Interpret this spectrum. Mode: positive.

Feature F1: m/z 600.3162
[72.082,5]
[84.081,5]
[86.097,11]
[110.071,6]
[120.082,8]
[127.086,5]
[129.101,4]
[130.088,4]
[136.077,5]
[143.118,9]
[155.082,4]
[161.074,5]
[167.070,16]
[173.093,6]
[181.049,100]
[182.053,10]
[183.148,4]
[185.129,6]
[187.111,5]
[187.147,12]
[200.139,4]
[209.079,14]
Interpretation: Fragments with one fitting formula: 143.118 C7H15N2O+, 110.071 C5H8N3+, 86.097 C5H12N+. Retention time: 239 s.

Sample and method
Organism: Acinonyx jubatus
Instrument: maXis
Preparation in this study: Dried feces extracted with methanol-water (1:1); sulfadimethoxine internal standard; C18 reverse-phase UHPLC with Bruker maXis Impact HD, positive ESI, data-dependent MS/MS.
Method: C18 positive ESI maXis
Material: feces
Health: unhealthy
Treatment: original diet (Special Beef)
Data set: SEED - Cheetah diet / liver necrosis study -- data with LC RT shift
